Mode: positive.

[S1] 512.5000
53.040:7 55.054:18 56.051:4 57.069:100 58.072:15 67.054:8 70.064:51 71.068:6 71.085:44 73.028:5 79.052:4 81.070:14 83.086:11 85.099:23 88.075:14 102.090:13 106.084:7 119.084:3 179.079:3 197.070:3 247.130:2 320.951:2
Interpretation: Candidate ion formulas, none certain: C32H66NO3+ (score 0.73, explains 78%). Assuming C32H66NO3+: assigned ions: 102.090 C5H12NO+, 88.075 C4H10NO+, 85.099 C6H13+, 83.086 C6H11+, 81.070 C6H9+, 73.028 C3H5O2+, 71.085 C5H11+, 70.064 C4H8N+, 67.054 C5H7+, 57.069 C4H9+, 55.054 C4H7+, 53.040 C4H5+. Retention 3.5 min.

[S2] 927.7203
57.070:56[C4H9+] 67.053:14 69.069:16[C5H9+] 71.085:45[C5H11+] 81.069:21 83.082:14 85.099:19[C6H13+] 93.067:17 95.083:42 97.061:12[C4H10NaO+] 97.102:31[C7H13+] 101.058:11 135.116:10[C10H15+] 305.204:15 335.214:100 336.218:21 615.481:11 629.470:17 630.476:19 671.476:17 672.476:19 672.513:12
Interpretation: Tentative composition C55H100NaO9+. (p = 0.81). Retention 3.5 min.

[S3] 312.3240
55.015:40 55.038:19 57.036:15 57.069:54[C4H9+] 58.027:19 67.052:7[C5H7+] 70.064:9[C4H8N+] 71.049:8[C4H7O+] 72.044:100[C3H6NO+] 74.059:14[C3H8NO+] 100.080:21 101.085:9 149.176:2 167.087:1
Interpretation: Ion C20H42NO+, likely [M+H]+ of C20H41NO; structure open. Class: Fatty Acyls. (p = 0.90). Retention 3.5 min.

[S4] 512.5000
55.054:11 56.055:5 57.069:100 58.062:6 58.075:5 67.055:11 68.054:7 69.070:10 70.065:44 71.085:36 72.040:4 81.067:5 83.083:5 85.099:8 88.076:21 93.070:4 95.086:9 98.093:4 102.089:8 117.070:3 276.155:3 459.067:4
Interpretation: Candidate ion formulas, none certain: C32H66NO3+ (score 0.75, explains 66%). Assuming C32H66NO3+: fragments: 95.086 C7H11+, 88.076 C4H10NO+, 85.099 C6H13+, 71.085 C5H11+, 70.065 C4H8N+, 69.070 C5H9+, 67.055 C5H7+, 57.069 C4H9+, 55.054 C4H7+. Retention 3.4 min.

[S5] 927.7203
55.054:22[C4H7+] 57.069:25[C4H9+] 67.054:38[C5H7+] 69.071:32[C5H9+] 71.084:28[C5H11+] 81.069:31[C6H9+] 83.085:49[C6H11+] 85.100:13[C6H13+] 93.068:14 95.044:14 95.086:39[C7H11+] 97.099:10 99.076:10 105.067:15 109.097:15 133.099:18 205.171:10 335.213:100 336.222:21 629.467:21[C37H66NaO6+] 630.487:10 671.475:18
Interpretation: The ion is C55H100NaO9+. Class: Glycerolipids. (p = 0.97). Retention 3.5 min.

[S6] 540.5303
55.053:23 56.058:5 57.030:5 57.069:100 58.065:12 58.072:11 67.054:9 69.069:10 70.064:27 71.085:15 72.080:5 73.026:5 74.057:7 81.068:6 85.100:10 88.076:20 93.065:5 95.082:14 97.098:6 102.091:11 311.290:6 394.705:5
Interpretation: Candidate ion formulas, none certain: C34H70NO3+ (score 0.36, explains 70%). By mass alone: 88.076 C4H10NO+, 85.100 C6H13+, 72.080 C4H10N+, 71.085 C5H11+, 70.064 C4H8N+, 69.069 C5H9+, 58.065 C3H8N+, 57.069 C4H9+, 55.053 C4H7+. Often a marker: 70.064 (proline immonium); isomers are possible. Retention 3.4 min.

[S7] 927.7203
55.053:22[C4H7+] 57.068:35[C4H9+] 69.069:35[C5H9+] 71.084:27[C5H11+] 79.053:12 81.068:57 83.085:22[C6H11+] 91.054:12[C7H7+] 93.068:16 95.084:42 97.097:10 107.087:13[C8H11+] 109.104:18 119.086:17[C9H11+] 321.239:14 335.216:100[C18H32NaO4+] 336.220:23 337.220:13 616.485:10 629.472:17 671.478:19[C39H68NaO7+] 672.470:13
Interpretation: Tentative composition C55H100NaO9+. Retention 3.5 min.

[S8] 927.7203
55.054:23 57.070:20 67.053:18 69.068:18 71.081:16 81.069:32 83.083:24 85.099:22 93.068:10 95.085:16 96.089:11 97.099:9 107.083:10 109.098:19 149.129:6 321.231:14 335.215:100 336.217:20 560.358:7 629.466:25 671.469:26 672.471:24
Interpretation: Tentative composition C57H99O9+. This scan alone may not settle the call. Some main peaks are unassigned, so the spectrum may be mixed. Retention 3.5 min.

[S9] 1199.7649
73.047:12 82.077:4 147.112:5 203.140:5[C12H20NaO+] 219.171:40[C13H24NaO+] 220.173:10 221.187:7 313.262:6 327.953:6 341.012:14 400.982:4 537.285:6 548.167:5 647.807:4 686.446:6 900.581:8 921.574:11 921.663:5 922.567:8 1102.699:6 1185.732:5 1199.754:100
Interpretation: [M+Na]+ of C73H108O12, probably Antioxidant 1010, CC(C)(C)c1cc(CCC(=O)OCC(COC(=O)CCc2cc(C(C)(C)C)c(O)c(C(C)(C)C)c2)(COC(=O)CCc2cc(C(C)(C)C)c(O)c(C(C)(C)C)c2)COC(=O)CCc2cc(C(C)(C)C)c(O)c(C(C)(C)C)c2)cc(C(C)(C)C)c1O. This scan alone may not settle the call. (p = 0.86). Retention 3.4 min.
Ranked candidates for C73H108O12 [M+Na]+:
  Antioxidant 1010, CC(C)(C)c1cc(CCC(=O)OCC(COC(=O)CCc2cc(C(C)(C)C)c(O)c(C(C)(C)C)c2)(COC(=O)CCc2cc(C(C)(C)C)c(O)c(C(C)(C)C)c2)COC(=O)CCc2cc(C(C)(C)C)c(O)c(C(C)(C)C)c2)cc(C(C)(C)C)c1O 0.86
  not listed 0.14

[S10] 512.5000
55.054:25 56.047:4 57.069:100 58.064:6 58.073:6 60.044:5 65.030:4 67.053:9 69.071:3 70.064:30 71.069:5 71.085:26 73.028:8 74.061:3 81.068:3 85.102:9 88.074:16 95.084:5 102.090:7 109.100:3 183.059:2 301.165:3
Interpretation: Candidate ion formulas, none certain: C32H66NO3+ (score 0.79, explains 81%). Assuming C32H66NO3+: fragment formulas: 102.090 C5H12NO+, 95.084 C7H11+, 88.074 C4H10NO+, 85.102 C6H13+, 73.028 C3H5O2+, 71.085 C5H11+, 70.064 C4H8N+, 67.053 C5H7+, 60.044 C2H6NO+, 58.064 C3H8N+, 57.069 C4H9+, 55.054 C4H7+. Retention 3.5 min.

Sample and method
Organism or sample type: Antarctic bacteria
Instrument: Agilent QTOF
Study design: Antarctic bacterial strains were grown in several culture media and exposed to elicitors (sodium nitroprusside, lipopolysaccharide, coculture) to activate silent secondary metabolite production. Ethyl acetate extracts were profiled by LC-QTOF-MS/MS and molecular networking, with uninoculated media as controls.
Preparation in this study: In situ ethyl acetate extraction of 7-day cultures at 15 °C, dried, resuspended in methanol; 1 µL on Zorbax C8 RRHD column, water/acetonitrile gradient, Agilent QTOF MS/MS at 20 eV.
Medium: ES
Dataset: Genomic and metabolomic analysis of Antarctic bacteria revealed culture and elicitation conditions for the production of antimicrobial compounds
